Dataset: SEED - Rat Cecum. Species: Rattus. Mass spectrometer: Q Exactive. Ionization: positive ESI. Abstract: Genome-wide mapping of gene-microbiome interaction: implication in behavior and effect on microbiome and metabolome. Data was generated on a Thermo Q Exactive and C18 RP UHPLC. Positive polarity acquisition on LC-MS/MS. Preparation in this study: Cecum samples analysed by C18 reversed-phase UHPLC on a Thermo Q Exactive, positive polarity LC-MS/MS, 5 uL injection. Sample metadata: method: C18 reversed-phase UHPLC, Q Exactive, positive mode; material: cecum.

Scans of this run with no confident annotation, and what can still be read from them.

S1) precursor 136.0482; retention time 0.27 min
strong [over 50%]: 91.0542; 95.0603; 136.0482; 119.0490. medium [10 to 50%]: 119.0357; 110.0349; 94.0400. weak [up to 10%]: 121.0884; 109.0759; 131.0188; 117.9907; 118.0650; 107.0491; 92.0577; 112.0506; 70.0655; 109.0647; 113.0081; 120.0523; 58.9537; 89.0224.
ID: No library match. No confident formula. Low-mass fragments fit 94.0400 C4H4N3+.

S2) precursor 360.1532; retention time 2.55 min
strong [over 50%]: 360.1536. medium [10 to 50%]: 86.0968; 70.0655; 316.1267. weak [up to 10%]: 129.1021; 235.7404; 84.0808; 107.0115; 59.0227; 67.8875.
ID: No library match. Tentative formulas, best first: C16H21F3N3O3+ (73% of fragment height). The first would be C16H20F3N3O3 as [M+H]+. If C16H21F3N3O3+: main product ions: 316.1267 C14H17F3N3O2+, 129.1021 C6H13N2O+, 86.0968 C5H12N+, 84.0808 C5H10N+, 70.0655 C4H8N+.

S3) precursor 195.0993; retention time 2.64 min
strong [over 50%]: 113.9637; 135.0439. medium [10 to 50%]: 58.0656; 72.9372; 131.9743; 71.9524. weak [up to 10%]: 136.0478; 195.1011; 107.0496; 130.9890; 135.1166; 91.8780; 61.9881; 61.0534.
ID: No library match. No confident formula. Low-mass fragments fit 58.0656 C3H8N+.

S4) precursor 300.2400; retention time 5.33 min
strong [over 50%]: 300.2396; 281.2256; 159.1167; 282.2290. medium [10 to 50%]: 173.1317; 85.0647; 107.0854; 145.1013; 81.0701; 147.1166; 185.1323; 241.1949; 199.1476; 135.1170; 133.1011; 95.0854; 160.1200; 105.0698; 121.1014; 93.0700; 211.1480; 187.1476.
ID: Tentatively pregnenolone, CC(=O)C1CCC2C3CC=C4CC(O)CCC4(C)C3CCC12C (C21H32O2, [M+H-H2O]+). What was isolated is the M+1 isotope of that ion. Confidence 0.52.
